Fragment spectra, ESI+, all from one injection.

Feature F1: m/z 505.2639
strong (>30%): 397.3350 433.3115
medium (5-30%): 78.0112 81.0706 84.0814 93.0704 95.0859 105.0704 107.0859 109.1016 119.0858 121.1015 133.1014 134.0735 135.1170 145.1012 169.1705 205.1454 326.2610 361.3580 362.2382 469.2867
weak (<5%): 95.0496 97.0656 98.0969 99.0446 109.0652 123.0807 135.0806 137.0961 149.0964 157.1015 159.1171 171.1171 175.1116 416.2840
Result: Small ions: 169.1705 C10H21N2+, 135.1170 C10H15+, 119.0858 C9H11+, 109.1016 C8H13+, 107.0859 C8H11+, 105.0704 C8H9+, 95.0859 C7H11+, 93.0704 C7H9+, 84.0814 C5H10N+, 81.0706 C6H9+. No formula scored well. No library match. Retention 8.8 min.

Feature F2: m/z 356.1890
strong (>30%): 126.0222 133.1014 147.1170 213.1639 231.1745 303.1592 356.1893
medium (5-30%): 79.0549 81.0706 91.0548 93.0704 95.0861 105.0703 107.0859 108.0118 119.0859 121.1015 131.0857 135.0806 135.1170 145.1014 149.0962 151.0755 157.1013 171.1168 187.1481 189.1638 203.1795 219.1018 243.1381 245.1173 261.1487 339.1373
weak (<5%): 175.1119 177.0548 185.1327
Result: A weak lead: FA 16:4 amide of taurine, C18H29NO4S, [M+H]+. Estimated probability 0.52. Retention 8.8 min.
Fragment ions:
  356.1893: precursor
  261.1487: C16H21O3+ (C2H9NOS lost)
  245.1173: C15H17O3+
  243.1381: C16H19O2+
  231.1745: C16H23O+
  219.1018: C13H15O3+
  213.1639: C16H21+
  203.1795: C15H23+
  189.1638: C14H21+
  187.1481: C14H19+
  185.1327: C14H17+
  177.0548: C10H9O3+
  175.1119: C12H15O+
  171.1168: C13H15+
  157.1013: C12H13+
  151.0755: C9H11O2+
  149.0962: C10H13O+
  147.1170: C11H15+
  135.1170: C10H15+
  135.0806: C9H11O+
  131.0857: C10H11+
  126.0222: C2H8NO3S+
  119.0859: C9H11+
  108.0118: C2H6NO2S+
  107.0859: C8H11+
  105.0703: C8H9+
  95.0861: C7H11+
  93.0704: C7H9+
  91.0548: C7H7+
  81.0706: C6H9+
  79.0549: C6H7+

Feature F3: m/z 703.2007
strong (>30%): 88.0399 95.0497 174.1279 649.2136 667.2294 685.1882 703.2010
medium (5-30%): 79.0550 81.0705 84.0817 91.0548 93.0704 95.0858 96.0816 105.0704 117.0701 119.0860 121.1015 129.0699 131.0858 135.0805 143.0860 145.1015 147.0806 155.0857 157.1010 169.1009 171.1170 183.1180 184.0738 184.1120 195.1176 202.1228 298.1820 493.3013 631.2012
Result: Small ions: 174.1279 C12H16N+, 171.1170 C13H15+, 155.0857 C12H11+, 147.0806 C10H11O+, 143.0860 C11H11+, 135.0805 C9H11O+, 131.0858 C10H11+, 129.0699 C10H9+, 119.0860 C9H11+, 117.0701 C9H9+, 105.0704 C8H9+, 96.0816 C6H10N+, 95.0858 C7H11+, 95.0497 C6H7O+, 93.0704 C7H9+, 91.0548 C7H7+, 88.0399 C3H6NO2+, 81.0705 C6H9+. No formula scored well. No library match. Retention 8.7 min.

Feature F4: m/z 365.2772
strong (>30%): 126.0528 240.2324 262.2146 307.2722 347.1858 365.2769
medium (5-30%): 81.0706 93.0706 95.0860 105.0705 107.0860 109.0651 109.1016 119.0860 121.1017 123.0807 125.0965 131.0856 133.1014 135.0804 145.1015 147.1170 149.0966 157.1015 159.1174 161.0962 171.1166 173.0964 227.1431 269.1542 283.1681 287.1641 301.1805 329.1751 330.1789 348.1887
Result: Tentatively Lauramidopropyl betaine, CCCCCCCCCCCC(=O)NCCC[N+](C)(C)CC(=O)[O-] or a related isomer (C19H38N2O3, [M+Na]+). A better scan would help confirm this. Estimated probability 0.59. Retention 8.6 min.
Ranked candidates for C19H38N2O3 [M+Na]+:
  Lauramidopropyl betaine, CCCCCCCCCCCC(=O)NCCC[N+](C)(C)CC(=O)[O-], p=0.33
  something else, p=0.67
Fragment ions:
  365.2769: precursor
  307.2722: C17H36N2NaO+ (C2H2O2 lost)
  262.2146: C15H29NNaO+
  240.2324: C15H30NO+
  173.0964: C12H13O+
  171.1166: C13H15+
  161.0962: C11H13O+
  159.1174: C12H15+
  157.1015: C12H13+
  149.0966: C10H13O+
  147.1170: C11H15+
  135.0804: C9H11O+
  131.0856: C10H11+
  126.0528: C4H9NNaO2+
  125.0965: C8H13O+
  123.0807: C8H11O+
  119.0860: C9H11+
  109.1016: C8H13+
  109.0651: C7H9O+
  107.0860: C8H11+
  105.0705: C8H9+
  95.0860: C7H11+
  93.0706: C7H9+
  81.0706: C6H9+

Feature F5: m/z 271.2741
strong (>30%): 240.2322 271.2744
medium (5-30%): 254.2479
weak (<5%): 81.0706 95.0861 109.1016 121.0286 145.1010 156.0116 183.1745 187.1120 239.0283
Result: Tentatively N-[3-(methylamino)propyl]dodecanamide, CCCCCCCCCCCC(=O)NCCCNC or a related isomer (C16H34N2O, [M+H]+). Estimated probability 0.67. Retention 8.6 min.
Ranked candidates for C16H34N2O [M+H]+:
  N-[3-(methylamino)propyl]dodecanamide, CCCCCCCCCCCC(=O)NCCCNC, p=0.67
  something else, p=0.33
Fragment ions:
  271.2744: precursor
  254.2479: C16H32NO+ (NH3 lost)
  240.2322: C15H30NO+ (CH5N lost)

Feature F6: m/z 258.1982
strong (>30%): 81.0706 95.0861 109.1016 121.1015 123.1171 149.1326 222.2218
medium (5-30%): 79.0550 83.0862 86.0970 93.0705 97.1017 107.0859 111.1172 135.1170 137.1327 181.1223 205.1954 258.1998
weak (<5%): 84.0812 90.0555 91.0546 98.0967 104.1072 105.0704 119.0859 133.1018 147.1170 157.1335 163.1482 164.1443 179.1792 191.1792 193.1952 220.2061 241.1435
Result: Mass differences fit HCl to 222.2218. Small ions: 149.1326 C11H17+, 137.1327 C10H17+, 135.1170 C10H15+, 123.1171 C9H15+, 111.1172 C8H15+, 109.1016 C8H13+, 107.0859 C8H11+, 97.1017 C7H13+, 95.0861 C7H11+, 93.0705 C7H9+, 86.0970 C5H12N+, 83.0862 C6H11+, 81.0706 C6H9+, 79.0550 C6H7+. No formula scored well. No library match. Retention 8.7 min.

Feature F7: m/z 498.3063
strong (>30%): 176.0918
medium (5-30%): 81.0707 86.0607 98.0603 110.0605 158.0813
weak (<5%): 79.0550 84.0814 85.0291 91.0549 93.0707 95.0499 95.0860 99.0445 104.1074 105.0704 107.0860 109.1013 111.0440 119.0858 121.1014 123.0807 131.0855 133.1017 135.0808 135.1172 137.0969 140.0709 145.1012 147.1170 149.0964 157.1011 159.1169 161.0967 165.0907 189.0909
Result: Ion formula probably C26H44NO8+. Estimated probability 0.69. Retention 8.6 min.
Fragment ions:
  176.0918: C7H14NO4+
  158.0813: C7H12NO3+
  140.0709: C7H10NO2+
  135.0808: C9H11O+
  119.0858: C9H11+
  110.0605: C6H8NO+
  98.0603: C5H8NO+
  93.0707: C7H9+
  86.0607: C4H8NO+
  81.0707: C6H9+

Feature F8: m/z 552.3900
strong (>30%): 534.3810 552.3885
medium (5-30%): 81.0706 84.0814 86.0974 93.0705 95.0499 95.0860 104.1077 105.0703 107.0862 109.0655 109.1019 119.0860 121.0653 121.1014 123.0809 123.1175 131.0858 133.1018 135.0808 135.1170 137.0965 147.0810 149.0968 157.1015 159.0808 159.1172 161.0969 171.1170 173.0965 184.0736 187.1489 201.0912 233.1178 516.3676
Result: Mass differences fit H2O to 534.3810. Small ions: 171.1170 C13H15+, 159.1172 C12H15+, 157.1015 C12H13+, 149.0968 C10H13O+, 137.0965 C9H13O+, 135.1170 C10H15+, 135.0808 C9H11O+, 131.0858 C10H11+, 123.1175 C9H15+, 123.0809 C8H11O+, 121.0653 C8H9O+, 119.0860 C9H11+, 109.1019 C8H13+, 109.0655 C7H9O+, 107.0862 C8H11+, 105.0703 C8H9+, 104.1077 C5H14NO+, 95.0860 C7H11+, 95.0499 C6H7O+, 93.0705 C7H9+, 84.0814 C5H10N+, 81.0706 C6H9+. No formula scored well. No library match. Retention 8.7 min.

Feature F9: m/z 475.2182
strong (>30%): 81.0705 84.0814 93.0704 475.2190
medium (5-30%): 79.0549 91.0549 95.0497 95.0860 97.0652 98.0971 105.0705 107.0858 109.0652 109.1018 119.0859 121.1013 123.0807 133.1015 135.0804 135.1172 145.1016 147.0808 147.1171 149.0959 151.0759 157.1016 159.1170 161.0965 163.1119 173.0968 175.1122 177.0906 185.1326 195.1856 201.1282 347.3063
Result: Small ions: 163.1119 C11H15O+, 159.1170 C12H15+, 157.1016 C12H13+, 151.0759 C9H11O2+, 147.1171 C11H15+, 135.1172 C10H15+, 123.0807 C8H11O+, 119.0859 C9H11+, 109.1018 C8H13+, 109.0652 C7H9O+, 107.0858 C8H11+, 105.0705 C8H9+, 98.0971 C6H12N+, 97.0652 C6H9O+, 95.0860 C7H11+, 95.0497 C6H7O+, 93.0704 C7H9+, 91.0549 C7H7+, 84.0814 C5H10N+, 81.0705 C6H9+, 79.0549 C6H7+. No formula scored well. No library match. Retention 8.7 min.

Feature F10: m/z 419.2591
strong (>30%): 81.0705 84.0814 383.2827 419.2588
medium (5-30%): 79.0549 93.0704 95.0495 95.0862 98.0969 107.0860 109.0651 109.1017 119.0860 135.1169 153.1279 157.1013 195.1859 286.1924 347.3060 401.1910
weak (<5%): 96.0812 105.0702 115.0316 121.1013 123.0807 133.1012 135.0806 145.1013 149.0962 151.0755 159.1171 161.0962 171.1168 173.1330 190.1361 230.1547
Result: Mass differences fit HCl to 383.2827. Small ions: 173.1330 C13H17+, 161.0962 C11H13O+, 159.1171 C12H15+, 157.1013 C12H13+, 153.1279 C10H17O+, 149.0962 C10H13O+, 135.1169 C10H15+, 135.0806 C9H11O+, 123.0807 C8H11O+, 119.0860 C9H11+, 109.1017 C8H13+, 109.0651 C7H9O+, 107.0860 C8H11+, 105.0702 C8H9+, 98.0969 C6H12N+, 96.0812 C6H10N+, 95.0862 C7H11+, 95.0495 C6H7O+, 93.0704 C7H9+, 84.0814 C5H10N+, 81.0705 C6H9+, 79.0549 C6H7+. No formula scored well. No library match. Retention 8.6 min.

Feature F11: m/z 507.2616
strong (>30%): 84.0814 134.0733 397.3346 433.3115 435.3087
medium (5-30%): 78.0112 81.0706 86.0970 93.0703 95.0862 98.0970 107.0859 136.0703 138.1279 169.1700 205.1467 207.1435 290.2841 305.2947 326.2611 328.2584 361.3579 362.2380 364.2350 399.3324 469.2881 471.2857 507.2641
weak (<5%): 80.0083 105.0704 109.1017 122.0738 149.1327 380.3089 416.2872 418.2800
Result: Mass differences fit HCl to 471.2857. Small ions: 138.1279 C9H16N+, 107.0859 C8H11+, 98.0970 C6H12N+, 95.0862 C7H11+, 93.0703 C7H9+, 86.0970 C5H12N+, 84.0814 C5H10N+, 81.0706 C6H9+. No formula scored well. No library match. Retention 8.7 min.

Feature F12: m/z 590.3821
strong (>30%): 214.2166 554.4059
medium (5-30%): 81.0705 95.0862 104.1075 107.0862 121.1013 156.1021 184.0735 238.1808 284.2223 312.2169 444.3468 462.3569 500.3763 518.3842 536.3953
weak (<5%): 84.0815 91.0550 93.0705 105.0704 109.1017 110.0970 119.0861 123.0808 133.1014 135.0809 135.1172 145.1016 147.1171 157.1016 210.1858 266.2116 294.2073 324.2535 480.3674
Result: Ion formula probably C30H57NO8P+. This spectrum alone may not be enough to confirm it. Some main peaks are unassigned, so the spectrum may be mixed. Retention 8.8 min.

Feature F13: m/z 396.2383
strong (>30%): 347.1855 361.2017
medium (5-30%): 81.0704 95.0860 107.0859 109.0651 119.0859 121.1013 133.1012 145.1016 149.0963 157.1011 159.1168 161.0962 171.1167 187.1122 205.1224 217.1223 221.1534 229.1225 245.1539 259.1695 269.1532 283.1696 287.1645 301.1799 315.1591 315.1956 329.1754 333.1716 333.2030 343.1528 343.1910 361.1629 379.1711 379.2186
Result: C21H34NO6+; most likely C21H30O6 as [M+NH4]+. No structure assigned. Estimated probability 0.96. Retention 8.6 min.
Fragment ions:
  361.2017: C21H29O5+ (H2O + NH3 lost)
  343.1910: C21H27O4+ (2 H2O + NH3 lost)
  333.1716: C19H25O5+ (C2H9NO lost)
  329.1754: C20H25O4+ (CH9NO2 lost)
  301.1799: C19H25O3+ (C2H9NO3 lost)
  287.1645: C18H23O3+
  283.1696: C19H23O2+
  259.1695: C17H23O2+
  245.1539: C16H21O2+
  221.1534: C14H21O2+
  217.1223: C14H17O2+
  205.1224: C13H17O2+
  187.1122: C13H15O+
  171.1167: C13H15+
  161.0962: C11H13O+
  159.1168: C12H15+
  157.1011: C12H13+
  149.0963: C10H13O+
  119.0859: C9H11+
  109.0651: C7H9O+
  107.0859: C8H11+
  95.0860: C7H11+
  81.0704: C6H9+

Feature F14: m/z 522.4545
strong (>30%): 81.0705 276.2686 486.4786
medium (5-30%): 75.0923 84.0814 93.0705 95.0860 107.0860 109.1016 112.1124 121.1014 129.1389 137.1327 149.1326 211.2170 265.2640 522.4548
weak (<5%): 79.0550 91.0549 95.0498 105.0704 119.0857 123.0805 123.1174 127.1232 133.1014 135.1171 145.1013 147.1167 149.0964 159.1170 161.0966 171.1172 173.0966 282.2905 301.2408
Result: Mass differences fit HCl to 486.4786. Small ions: 149.1326 C11H17+, 137.1327 C10H17+, 129.1389 C7H17N2+, 112.1124 C7H14N+, 109.1016 C8H13+, 107.0860 C8H11+, 95.0860 C7H11+, 93.0705 C7H9+, 84.0814 C5H10N+, 81.0705 C6H9+, 75.0923 C3H11N2+. No formula scored well. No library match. Retention 8.6 min.

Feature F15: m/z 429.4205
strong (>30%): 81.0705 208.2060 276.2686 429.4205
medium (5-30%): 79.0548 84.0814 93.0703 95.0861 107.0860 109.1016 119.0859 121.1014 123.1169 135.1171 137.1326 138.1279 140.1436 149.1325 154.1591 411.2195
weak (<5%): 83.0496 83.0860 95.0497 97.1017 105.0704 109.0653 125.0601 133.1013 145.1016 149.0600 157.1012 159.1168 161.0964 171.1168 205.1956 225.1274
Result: Tentatively CC(C)=CCNCCCCN(CC=C(C)C)CC1C(C)=CCC2C(C)(C)CCCC12C or a related isomer (C29H52N2, [M+H]+). Estimated probability 0.51. Retention 8.7 min.
Ranked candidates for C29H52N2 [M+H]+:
  CC(C)=CCNCCCCN(CC=C(C)C)CC1C(C)=CCC2C(C)(C)CCCC12C, p=0.19
  CC(C)=CCCC(C)=CCCC(C)=CCNCCCCNCC=C(C)CCC=C(C)C (in silico), p=0.10
  something else, p=0.71
Fragment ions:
  429.4205: precursor
  276.2686: C19H34N+
  208.2060: C14H26N+
  154.1591: C10H20N+
  149.1325: C11H17+
  140.1436: C9H18N+
  138.1279: C9H16N+
  137.1326: C10H17+
  135.1171: C10H15+
  123.1169: C9H15+
  119.0859: C9H11+
  109.1016: C8H13+
  107.0860: C8H11+
  105.0704: C8H9+
  95.0861: C7H11+
  93.0703: C7H9+
  84.0814: C5H10N+
  81.0705: C6H9+
  79.0548: C6H7+

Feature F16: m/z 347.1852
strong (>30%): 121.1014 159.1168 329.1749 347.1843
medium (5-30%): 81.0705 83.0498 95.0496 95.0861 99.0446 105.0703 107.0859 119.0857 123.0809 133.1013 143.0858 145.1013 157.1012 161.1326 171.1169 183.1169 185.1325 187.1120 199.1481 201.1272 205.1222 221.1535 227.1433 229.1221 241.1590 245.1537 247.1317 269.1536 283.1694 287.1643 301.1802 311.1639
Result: Mass differences fit H2O to 329.1749, CH2O2 to 301.1802, C2H4O2 to 287.1643, CH2O2 + H2O to 283.1694. Small ions: 171.1169 C13H15+, 143.0858 C11H11+, 123.0809 C8H11O+, 119.0857 C9H11+, 107.0859 C8H11+, 105.0703 C8H9+, 99.0446 C5H7O2+, 95.0861 C7H11+, 95.0496 C6H7O+, 83.0498 C5H7O+, 81.0705 C6H9+. No formula scored well. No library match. Retention 8.6 min.

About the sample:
Source given for the study: environmental samples
MS platform: Q Exactive
Preparation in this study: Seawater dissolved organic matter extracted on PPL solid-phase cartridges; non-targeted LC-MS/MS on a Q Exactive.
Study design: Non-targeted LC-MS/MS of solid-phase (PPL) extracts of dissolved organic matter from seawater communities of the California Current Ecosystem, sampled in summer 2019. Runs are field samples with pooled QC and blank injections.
Extract: PPL solid-phase extraction
Setting: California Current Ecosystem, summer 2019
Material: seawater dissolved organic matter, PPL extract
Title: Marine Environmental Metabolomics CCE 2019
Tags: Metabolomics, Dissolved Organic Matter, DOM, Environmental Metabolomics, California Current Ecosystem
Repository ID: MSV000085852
